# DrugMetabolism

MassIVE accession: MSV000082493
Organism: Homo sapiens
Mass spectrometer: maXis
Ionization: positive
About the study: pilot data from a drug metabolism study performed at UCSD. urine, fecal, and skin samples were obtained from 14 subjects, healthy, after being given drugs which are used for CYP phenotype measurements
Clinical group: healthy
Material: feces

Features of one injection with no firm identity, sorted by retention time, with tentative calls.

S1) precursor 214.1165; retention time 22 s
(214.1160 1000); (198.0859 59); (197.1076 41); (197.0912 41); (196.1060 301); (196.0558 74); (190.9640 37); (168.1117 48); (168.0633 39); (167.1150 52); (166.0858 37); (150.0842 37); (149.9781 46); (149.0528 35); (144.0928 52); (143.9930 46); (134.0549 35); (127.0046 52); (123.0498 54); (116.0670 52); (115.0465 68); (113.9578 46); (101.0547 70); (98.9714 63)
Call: Precursor loses H2O to 196.1060, CH2O2 to 168.1117. Formula candidates: C9H16N3O3+ 0.44. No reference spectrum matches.

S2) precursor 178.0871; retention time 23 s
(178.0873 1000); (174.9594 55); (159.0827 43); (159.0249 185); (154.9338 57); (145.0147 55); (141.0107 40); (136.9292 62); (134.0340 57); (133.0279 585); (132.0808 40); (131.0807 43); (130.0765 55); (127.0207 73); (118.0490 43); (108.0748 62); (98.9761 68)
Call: Precursor loses C2H7N to 133.0279. By mass alone: 132.0808 C9H10N+. No confident formula. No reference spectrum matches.

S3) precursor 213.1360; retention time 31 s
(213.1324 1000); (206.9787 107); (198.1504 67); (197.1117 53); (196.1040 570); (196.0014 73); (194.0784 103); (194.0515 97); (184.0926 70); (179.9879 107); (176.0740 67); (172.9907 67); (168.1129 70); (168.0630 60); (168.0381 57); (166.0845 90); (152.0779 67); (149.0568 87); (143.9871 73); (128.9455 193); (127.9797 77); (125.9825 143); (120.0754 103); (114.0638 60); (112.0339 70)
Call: Precursor loses CH3NO to 168.1129. No confident formula. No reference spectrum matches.

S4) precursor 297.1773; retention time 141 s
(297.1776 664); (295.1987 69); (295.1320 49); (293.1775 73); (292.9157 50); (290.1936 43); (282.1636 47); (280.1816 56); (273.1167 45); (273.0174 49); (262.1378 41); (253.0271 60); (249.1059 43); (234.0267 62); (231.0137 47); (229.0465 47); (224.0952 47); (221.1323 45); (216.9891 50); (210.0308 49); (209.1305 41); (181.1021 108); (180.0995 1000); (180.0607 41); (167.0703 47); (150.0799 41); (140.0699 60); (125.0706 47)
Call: Ion formula probably C15H25N2O4+. This scan alone may not settle the call. (p = 0.71).
Peak assignments: m/z 125.0706 C6H9N2O+; m/z 140.0699 C7H10NO2+; m/z 167.0703 C9H11O3+; m/z 180.0995 C10H14NO2+; m/z 297.1776 C15H25N2O4+ (precursor)

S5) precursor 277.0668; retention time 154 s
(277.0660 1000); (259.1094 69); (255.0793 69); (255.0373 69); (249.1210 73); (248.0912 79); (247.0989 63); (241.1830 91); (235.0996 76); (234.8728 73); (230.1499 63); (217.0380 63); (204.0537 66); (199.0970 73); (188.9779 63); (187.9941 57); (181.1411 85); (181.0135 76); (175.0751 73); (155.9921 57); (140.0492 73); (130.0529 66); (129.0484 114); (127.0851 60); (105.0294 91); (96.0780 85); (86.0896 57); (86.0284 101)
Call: Ion formula probably C21H9O+. Possibly formed in the source.

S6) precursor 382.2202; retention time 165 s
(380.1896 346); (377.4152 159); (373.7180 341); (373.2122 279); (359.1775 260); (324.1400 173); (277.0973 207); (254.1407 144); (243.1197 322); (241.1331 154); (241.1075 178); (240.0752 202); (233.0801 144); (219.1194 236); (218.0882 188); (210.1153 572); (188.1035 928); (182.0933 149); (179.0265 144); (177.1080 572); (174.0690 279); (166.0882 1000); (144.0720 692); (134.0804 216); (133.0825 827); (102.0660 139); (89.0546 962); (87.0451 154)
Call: By mass alone: 134.0804 C5H12NO3+, 87.0451 C4H7O2+. No confident formula. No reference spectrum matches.

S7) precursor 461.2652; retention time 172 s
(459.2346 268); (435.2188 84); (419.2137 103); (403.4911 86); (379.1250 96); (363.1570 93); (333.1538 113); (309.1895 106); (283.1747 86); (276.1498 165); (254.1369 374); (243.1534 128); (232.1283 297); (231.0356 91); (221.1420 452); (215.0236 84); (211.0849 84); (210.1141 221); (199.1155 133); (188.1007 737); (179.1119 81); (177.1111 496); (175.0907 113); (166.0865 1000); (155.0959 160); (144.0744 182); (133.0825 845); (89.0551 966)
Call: Precursor loses C3H6 to 419.2137. By mass alone: 144.0744 C5H10N3O2+. No confident formula. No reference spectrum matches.

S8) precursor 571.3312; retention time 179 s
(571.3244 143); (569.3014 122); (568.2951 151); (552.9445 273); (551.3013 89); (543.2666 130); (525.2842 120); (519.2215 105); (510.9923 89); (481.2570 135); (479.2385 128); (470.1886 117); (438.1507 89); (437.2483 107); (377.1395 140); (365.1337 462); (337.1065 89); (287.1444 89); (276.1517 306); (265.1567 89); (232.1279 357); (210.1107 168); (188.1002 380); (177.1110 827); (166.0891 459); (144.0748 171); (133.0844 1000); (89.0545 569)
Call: Precursor loses C2H6O to 525.2842. By mass alone: 144.0748 C5H10N3O2+. No confident formula. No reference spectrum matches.

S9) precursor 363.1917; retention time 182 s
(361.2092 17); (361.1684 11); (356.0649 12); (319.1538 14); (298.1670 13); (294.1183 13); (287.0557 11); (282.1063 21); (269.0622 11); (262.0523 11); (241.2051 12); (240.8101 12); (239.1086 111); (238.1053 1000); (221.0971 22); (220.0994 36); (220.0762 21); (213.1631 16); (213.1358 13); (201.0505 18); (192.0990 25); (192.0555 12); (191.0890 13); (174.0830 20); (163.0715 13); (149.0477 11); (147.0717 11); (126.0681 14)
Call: Ion formula probably C19H27N2O5+. (p = 0.65).
Peak assignments: m/z 238.1053 C12H16NO4+
Structure candidates for C19H26N2O5 [M+H]+, most likely first: O=C(NC1CCCCC1)NC1C2COC(O2)C(Oc2ccccc2)C1O (0.10); other (0.90)

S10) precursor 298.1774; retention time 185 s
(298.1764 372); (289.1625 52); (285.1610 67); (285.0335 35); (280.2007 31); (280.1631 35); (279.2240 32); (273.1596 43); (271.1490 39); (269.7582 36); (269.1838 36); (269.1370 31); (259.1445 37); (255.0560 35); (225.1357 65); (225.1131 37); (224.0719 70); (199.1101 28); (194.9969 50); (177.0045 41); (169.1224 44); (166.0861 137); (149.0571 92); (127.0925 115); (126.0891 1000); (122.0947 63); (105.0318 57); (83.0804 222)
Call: Formula candidates: C14H24N3O4+ 0.45; C19H24NO2+ 0.23. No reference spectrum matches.

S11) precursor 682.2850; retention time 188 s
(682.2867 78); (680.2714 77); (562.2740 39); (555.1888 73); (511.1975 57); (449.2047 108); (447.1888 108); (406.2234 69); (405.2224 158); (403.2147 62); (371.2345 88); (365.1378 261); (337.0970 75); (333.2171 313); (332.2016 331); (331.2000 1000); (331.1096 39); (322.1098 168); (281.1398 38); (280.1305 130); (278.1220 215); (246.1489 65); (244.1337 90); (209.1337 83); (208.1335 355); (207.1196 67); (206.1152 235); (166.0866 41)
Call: Formula candidates: C36H44NO12+ 0.11. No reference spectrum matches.

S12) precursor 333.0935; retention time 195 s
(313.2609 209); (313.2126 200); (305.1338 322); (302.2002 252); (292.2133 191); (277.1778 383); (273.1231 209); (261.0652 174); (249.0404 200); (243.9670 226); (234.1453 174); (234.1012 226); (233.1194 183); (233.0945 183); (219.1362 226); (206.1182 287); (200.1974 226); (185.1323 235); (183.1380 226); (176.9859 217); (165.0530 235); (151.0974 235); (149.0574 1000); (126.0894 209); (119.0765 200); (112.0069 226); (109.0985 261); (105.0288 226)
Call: Ion formula probably C17H17O7+. This scan alone may not settle the call. Some main peaks are unassigned, so the spectrum may be mixed.

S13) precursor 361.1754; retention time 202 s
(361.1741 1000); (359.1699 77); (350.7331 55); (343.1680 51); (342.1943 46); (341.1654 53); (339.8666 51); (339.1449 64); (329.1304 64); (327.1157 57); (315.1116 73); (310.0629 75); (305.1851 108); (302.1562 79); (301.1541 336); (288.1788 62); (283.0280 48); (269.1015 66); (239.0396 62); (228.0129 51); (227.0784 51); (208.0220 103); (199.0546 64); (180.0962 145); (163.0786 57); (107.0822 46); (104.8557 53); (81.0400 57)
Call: Precursor loses HF to 341.1654, C2H4O2 to 301.1541. No confident formula. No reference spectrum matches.

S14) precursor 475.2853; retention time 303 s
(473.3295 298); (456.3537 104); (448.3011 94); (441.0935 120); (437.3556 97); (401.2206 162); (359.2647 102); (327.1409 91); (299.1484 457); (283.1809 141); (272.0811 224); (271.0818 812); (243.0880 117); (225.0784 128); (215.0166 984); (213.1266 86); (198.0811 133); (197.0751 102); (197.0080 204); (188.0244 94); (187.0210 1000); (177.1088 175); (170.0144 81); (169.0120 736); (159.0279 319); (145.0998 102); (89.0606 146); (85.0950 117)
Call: C24H43O9+; most likely C24H42O9 as [M+H]+. No structure assigned. Likely class: Carboxylic acids and derivatives. (p = 0.89).
Peak assignments: m/z 89.0606 C4H9O2+; m/z 145.0998 C11H13+; m/z 159.0279 C6H7O5+; m/z 169.0120 C7H5O5+; m/z 187.0210 C7H7O6+; m/z 197.0080 C8H5O6+; m/z 213.1266 C15H17O+; m/z 215.0166 C8H7O7+; m/z 299.1484 C15H23O6+
Structure candidates for C24H42O9 [M+H]+, most likely first: CCCCOC(=O)CC(C(=O)OCCCC)C(C(=O)OCCCC)C(O)C(=O)OCCCC (in silico) (0.15); other (0.85)

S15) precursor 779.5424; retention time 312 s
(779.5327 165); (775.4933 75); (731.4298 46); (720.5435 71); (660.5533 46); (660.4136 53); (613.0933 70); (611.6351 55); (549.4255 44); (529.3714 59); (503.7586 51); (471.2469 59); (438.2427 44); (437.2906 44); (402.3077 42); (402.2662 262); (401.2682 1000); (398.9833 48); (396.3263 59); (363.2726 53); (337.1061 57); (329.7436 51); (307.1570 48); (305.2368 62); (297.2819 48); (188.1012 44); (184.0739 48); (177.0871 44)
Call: The ion is C46H76NaO8+. This scan alone may not settle the call. (p = 0.91).
Peak assignments: m/z 177.0871 C9H14NaO2+; m/z 363.2726 C19H39O6+; m/z 437.2906 C25H41O6+; m/z 779.5327 C46H76NaO8+ (precursor)
